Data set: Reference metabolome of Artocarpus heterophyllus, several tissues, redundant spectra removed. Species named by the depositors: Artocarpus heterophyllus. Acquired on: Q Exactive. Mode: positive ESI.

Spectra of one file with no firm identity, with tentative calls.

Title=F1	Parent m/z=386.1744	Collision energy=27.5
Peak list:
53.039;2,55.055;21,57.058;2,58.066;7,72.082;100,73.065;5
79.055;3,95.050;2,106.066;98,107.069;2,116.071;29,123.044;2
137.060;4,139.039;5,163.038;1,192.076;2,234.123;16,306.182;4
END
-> Low-mass fragments fit 116.071 C5H10NO2+, 106.066 C7H8N+. Formula: undetermined. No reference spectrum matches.

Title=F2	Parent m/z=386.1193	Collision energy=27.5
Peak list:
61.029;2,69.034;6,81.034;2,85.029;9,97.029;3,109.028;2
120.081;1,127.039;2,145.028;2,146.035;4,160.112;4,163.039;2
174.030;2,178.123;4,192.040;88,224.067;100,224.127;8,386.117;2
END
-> Neutral losses: C6H10O5 to 224.067. Ranked ion formulas (unconfirmed): C15H20N3O9+ 0.87. The first would be C15H19N3O9 as [M+H]+. If C15H20N3O9+: fragment formulas: 224.067 C9H10N3O4+, 192.040 C8H6N3O3+, 178.123 C11H16NO+, 160.112 C11H14N+, 85.029 C4H5O2+, 69.034 C4H5O+. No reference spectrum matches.

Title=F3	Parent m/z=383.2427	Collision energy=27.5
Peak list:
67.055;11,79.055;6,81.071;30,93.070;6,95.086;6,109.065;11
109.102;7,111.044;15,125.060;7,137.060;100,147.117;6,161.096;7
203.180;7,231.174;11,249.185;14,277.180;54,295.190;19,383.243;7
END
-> Ion C21H35O6+, likely [M+H]+ of C21H34O6; structure open.
Assigned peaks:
- 383.243: precursor
- 295.190: C17H27O4+ loss of C4H8O2
- 277.180: C17H25O3+ loss of C4H10O3
- 249.185: C16H25O2+ loss of C5H10O4
- 231.174: C16H23O+ loss of C5H12O5
- 203.180: C15H23+ loss of C6H12O6
- 161.096: C11H13O+
- 147.117: C11H15+
- 137.060: C8H9O2+
- 125.060: C7H9O2+
- 111.044: C6H7O2+
- 109.102: C8H13+
- 109.065: C7H9O+
- 95.086: C7H11+
- 93.070: C7H9+
- 81.071: C6H9+
- 79.055: C6H7+
- 67.055: C5H7+

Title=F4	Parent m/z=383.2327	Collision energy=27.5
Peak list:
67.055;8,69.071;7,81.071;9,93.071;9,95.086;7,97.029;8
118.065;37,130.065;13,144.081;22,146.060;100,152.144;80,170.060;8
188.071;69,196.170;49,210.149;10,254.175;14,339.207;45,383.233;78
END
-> Ion C23H31N2O3+, likely [M+H]+ of C23H30N2O3; structure open.
Assigned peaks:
- 383.233: precursor
- 339.207: C21H27N2O2+ loss of C2H4O
- 254.175: C14H24NO3+ loss of C9H7N
- 210.149: C12H20NO2+ loss of C11H11NO
- 196.170: C12H22NO+ loss of C11H9NO2
- 188.071: C11H10NO2+ loss of C12H21NO
- 170.060: C11H8NO+
- 152.144: C10H18N+
- 146.060: C9H8NO+
- 144.081: C10H10N+
- 130.065: C9H8N+
- 118.065: C8H8N+
- 97.029: C5H5O2+
- 95.086: C7H11+
- 93.071: C7H9+
- 81.071: C6H9+
- 69.071: C5H9+
- 67.055: C5H7+

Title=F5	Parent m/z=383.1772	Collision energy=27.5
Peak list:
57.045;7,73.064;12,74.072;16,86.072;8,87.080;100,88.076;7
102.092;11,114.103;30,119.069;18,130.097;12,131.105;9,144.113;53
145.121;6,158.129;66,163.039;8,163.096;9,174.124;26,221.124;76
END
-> Neutral losses: C6H10O5 to 221.124. Low-mass fragments fit 174.124 C7H16N3O2+, 158.129 C7H16N3O+, 144.113 C6H14N3O+, 130.097 C5H12N3O+, 114.103 C5H12N3+, 102.092 C5H12NO+, 88.076 C4H10NO+, 86.072 C3H8N3+. Ranked ion formulas (unconfirmed): C13H27N4O9+ 0.24. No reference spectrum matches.

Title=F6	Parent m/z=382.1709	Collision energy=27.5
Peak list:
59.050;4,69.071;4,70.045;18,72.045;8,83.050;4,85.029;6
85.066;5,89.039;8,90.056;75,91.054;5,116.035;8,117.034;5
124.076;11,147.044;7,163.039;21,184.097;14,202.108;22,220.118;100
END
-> Tentatively CC(C)(COC1OC(CO)C(O)C(O)C1O)C(O)C(=O)NCCC(=O)O or a related isomer (C15H27NO10, [M+H]+). Likely class: Fatty Acyls.
Structure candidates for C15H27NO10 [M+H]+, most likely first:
- CC(C)(COC1OC(CO)C(O)C(O)C1O)C(O)C(=O)NCCC(=O)O (0.22)
- not listed (0.78)
Assigned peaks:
- 220.118: C9H18NO5+ loss of C6H10O5
- 202.108: C9H16NO4+ loss of C6H12O6
- 184.097: C9H14NO3+ loss of C6H14O7
- 163.039: C9H7O3+
- 147.044: C9H7O2+
- 124.076: C7H10NO+
- 117.034: C8H5O+
- 116.035: C4H6NO3+
- 91.054: C7H7+
- 90.056: C3H8NO2+
- 89.039: C7H5+
- 85.066: C5H9O+
- 85.029: C4H5O2+
- 83.050: C5H7O+
- 72.045: C3H6NO+
- 69.071: C5H9+
- 59.050: C3H7O+

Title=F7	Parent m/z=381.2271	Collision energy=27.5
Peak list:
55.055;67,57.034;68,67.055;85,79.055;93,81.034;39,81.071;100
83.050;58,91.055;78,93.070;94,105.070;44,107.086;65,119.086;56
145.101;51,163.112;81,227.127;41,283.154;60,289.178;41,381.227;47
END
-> Tentative composition C21H33O6+.
Assigned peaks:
- 381.227: precursor
- 283.154: C15H23O5+ loss of C6H10O
- 163.112: C11H15O+
- 145.101: C11H13+
- 119.086: C9H11+
- 107.086: C8H11+
- 105.070: C8H9+
- 93.070: C7H9+
- 91.055: C7H7+
- 83.050: C5H7O+
- 81.071: C6H9+
- 81.034: C5H5O+
- 79.055: C6H7+
- 67.055: C5H7+
- 57.034: C3H5O+
- 55.055: C4H7+

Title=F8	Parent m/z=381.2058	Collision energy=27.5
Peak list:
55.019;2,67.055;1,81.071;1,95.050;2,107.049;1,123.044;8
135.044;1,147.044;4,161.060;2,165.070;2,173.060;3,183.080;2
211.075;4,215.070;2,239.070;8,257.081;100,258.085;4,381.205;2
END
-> Tentatively Chlorophorin, CC(C)=CCCC(C)=CCc1c(O)cc(C=Cc2ccc(O)cc2O)cc1O or a related isomer (C24H28O4, [M+H]+).
Structure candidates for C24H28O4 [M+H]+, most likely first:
- Chlorophorin, CC(C)=CCCC(C)=CCc1c(O)cc(C=Cc2ccc(O)cc2O)cc1O (0.22)
- not listed (0.78)
Assigned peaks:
- 381.205: precursor
- 257.081: C15H13O4+ loss of C9H16
- 239.070: C15H11O3+ loss of C9H18O
- 211.075: C14H11O2+ loss of C10H18O2
- 147.044: C9H7O2+
- 123.044: C7H7O2+

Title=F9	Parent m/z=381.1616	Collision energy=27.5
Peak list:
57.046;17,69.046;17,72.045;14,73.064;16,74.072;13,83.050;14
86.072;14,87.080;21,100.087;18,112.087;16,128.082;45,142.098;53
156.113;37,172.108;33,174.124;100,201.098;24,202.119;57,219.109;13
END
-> Neutral losses: C6H10O5 to 219.109, C6H12O6 to 201.098. Low-mass fragments fit 174.124 C7H16N3O2+, 172.108 C7H14N3O2+, 156.113 C7H14N3O+, 142.098 C6H12N3O+, 128.082 C5H10N3O+, 112.087 C5H10N3+, 100.087 C4H10N3+, 83.050 C5H7O+. Ranked ion formulas (unconfirmed): C13H25N4O9+ 0.20. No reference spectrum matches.

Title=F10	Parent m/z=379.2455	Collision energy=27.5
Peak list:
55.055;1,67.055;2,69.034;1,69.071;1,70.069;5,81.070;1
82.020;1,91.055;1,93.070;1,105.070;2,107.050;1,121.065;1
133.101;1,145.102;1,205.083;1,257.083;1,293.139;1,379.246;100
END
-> Tentative composition C20H36NaO5+.
Structure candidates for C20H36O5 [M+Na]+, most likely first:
- PGF1alpha (LMFA03010137), CCCCCC(O)C=CC1C(O)CC(O)C1CCCCCCC(=O)O (0.15)
- not listed (0.85)
Assigned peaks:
- 379.246: precursor
- 205.083: C10H14NaO3+ loss of C10H22O2
- 145.102: C11H13+
- 133.101: C10H13+
- 121.065: C8H9O+
- 107.050: C7H7O+
- 105.070: C8H9+
- 93.070: C7H9+
- 91.055: C7H7+
- 81.070: C6H9+
- 69.071: C5H9+
- 69.034: C4H5O+
- 67.055: C5H7+
- 55.055: C4H7+

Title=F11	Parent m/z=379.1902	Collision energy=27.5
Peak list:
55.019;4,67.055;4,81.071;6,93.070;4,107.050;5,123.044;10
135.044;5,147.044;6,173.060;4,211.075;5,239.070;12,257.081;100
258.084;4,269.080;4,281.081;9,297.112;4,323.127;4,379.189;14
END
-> Ion C24H27O4+, likely [M+H]+ of C24H26O4; structure open.
Assigned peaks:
- 379.189: precursor
- 297.112: C18H17O4+ loss of C6H10
- 281.081: C17H13O4+ loss of C7H14
- 257.081: C15H13O4+ loss of C9H14
- 239.070: C15H11O3+ loss of C9H16O
- 211.075: C14H11O2+ loss of C10H16O2
- 147.044: C9H7O2+
- 135.044: C8H7O2+
- 123.044: C7H7O2+
- 107.050: C7H7O+
- 81.071: C6H9+

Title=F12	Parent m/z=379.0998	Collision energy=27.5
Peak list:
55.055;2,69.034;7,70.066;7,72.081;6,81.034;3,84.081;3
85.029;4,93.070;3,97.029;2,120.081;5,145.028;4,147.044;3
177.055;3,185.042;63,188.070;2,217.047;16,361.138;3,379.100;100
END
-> Neutral losses: C6H10O5 to 217.047. Low-mass fragments fit 120.081 C8H10N+, 85.029 C4H5O2+. Formula: undetermined. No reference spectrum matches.

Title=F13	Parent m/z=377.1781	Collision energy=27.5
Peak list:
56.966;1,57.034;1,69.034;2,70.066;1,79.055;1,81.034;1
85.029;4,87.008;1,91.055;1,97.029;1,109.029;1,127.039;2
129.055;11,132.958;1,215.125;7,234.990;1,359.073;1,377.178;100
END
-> Neutral losses: C6H10O5 to 215.125. Low-mass fragments fit 129.055 C6H9O3+, 127.039 C6H7O3+, 109.029 C6H5O2+, 97.029 C5H5O2+, 91.055 C7H7+, 87.008 C3H3O3+, 85.029 C4H5O2+, 79.055 C6H7+, 70.066 C4H8N+. Formula: undetermined. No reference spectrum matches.

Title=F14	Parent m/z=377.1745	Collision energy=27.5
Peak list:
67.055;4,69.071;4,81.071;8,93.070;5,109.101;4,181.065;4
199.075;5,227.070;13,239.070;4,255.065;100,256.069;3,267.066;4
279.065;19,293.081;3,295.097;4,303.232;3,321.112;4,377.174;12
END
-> Ion C24H25O4+, likely [M+H]+ of C24H24O4; structure open. Likely class: 2-arylbenzofuran flavonoids.
Structure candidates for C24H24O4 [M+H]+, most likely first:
- CC(C)=CCCC1(C)C=Cc2c(O)cc(-c3cc4ccc(O)cc4o3)cc2O1 (0.38)
- not listed (0.62)
Assigned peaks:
- 377.174: precursor
- 279.065: C17H11O4+ loss of C7H14
- 255.065: C15H11O4+ loss of C9H14
- 227.070: C14H11O3+ loss of C10H14O
- 199.075: C13H11O2+ loss of C11H14O2
- 109.101: C8H13+
- 93.070: C7H9+
- 81.071: C6H9+
- 69.071: C5H9+

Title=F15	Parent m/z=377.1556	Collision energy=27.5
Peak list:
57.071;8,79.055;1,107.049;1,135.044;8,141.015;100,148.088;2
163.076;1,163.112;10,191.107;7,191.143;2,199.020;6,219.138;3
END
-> Ranked ion formulas (unconfirmed): C15H25N2O9+ 0.87. The first would be C15H24N2O9 as [M+H]+. If C15H25N2O9+: assigned ions: 199.020 C3H7N2O8+, 191.107 C12H15O2+, 163.112 C11H15O+, 135.044 C8H7O2+, 57.071 C4H9+. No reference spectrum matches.
